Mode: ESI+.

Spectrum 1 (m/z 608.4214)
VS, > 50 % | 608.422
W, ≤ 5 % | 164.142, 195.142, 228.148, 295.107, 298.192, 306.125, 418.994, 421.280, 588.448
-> Likely formula C36H60NO3P ([M+Na]+, ion C36H60NNaO3P+). Class: Benzene and substituted derivatives. Another ion of the same compound would help confirm this. Confidence 0.75. RT = 495 s.
Assigned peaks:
  608.422 C36H60NNaO3P+ (precursor)
  421.280 C23H43NaO3P+

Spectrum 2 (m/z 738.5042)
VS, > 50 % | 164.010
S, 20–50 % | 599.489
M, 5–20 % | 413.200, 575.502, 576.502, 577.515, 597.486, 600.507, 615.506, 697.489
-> Likely formula C39H74NO8P ([M+Na]+, ion C39H74NNaO8P+). Confidence 0.75. RT = 512 s

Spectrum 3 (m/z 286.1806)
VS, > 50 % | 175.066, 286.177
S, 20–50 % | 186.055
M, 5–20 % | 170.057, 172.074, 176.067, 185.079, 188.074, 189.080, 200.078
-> Likely formula C18H23NO2 ([M+H]+, ion C18H24NO2+). RT = 504 s

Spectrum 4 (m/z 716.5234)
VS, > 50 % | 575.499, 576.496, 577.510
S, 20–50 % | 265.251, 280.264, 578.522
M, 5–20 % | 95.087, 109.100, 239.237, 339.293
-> Probably PE 34:2, C39H74NO8P, as [M+H]+. Confidence 0.75. RT = 510 s.
Assigned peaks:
  280.264 C18H34NO+
  265.251 C18H33O+
  239.237 C16H31O+
  109.100 C8H13+
  95.087 C7H11+

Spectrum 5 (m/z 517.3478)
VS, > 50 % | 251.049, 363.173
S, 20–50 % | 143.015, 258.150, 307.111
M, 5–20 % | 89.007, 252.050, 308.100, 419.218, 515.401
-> Ion formula probably C31H50O4P+. This scan alone may not settle the call. RT = 448 s

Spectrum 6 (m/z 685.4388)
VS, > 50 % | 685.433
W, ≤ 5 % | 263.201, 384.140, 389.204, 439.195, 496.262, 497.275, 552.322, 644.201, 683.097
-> Ion formula probably C42H63NaO4P+. Another ion of the same compound would help confirm this. RT = 466 s

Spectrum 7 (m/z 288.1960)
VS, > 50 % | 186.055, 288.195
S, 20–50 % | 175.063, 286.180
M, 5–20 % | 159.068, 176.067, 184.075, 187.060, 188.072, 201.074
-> The ion is C18H26NO2+. RT = 512 s

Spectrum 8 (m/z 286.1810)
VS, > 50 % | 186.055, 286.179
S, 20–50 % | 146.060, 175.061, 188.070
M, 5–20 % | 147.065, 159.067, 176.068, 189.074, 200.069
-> Likely calcium adduct ion: CaC15H29NNa+. Confidence 0.79. RT = 449 s

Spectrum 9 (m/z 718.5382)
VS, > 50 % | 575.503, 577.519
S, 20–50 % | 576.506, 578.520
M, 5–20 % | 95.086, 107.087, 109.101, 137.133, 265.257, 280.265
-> Probably PE 34:1, C39H76NO8P, as [M+H]+. Confidence 0.72. RT = 518 s.
Assigned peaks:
  577.519 C37H69O4+
  575.503 C37H67O4+
  280.265 C18H34NO+
  137.133 C10H17+
  109.101 C8H13+
  107.087 C8H11+
  95.086 C7H11+

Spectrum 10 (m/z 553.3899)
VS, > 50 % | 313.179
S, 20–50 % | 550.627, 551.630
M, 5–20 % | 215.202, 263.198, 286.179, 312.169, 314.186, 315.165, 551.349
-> Ion formula probably C30H58NaO5S+. This scan alone may not settle the call. Confidence 0.69. RT = 468 s.
Assigned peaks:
  315.165 C16H27O4S+
  313.179 C15H30NaO3S+
  215.202 C13H27O2+
Structure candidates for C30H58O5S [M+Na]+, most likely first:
  Didodecyl 3,3'-sulphinylbispropionate, CCCCCCCCCCCCOC(=O)CC[S+]([O-])CCC(=O)OCCCCCCCCCCCC 0.24
  not listed 0.76

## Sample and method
Species: Pseudomonas aeruginosa
Mass spectrometer: microTOF LC
Preparation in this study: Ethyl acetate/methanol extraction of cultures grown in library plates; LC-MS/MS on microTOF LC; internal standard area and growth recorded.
Strain: PA14
Extract: ethyl acetate/methanol
Genotype: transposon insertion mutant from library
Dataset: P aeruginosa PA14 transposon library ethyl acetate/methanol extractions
Keywords: proteomics
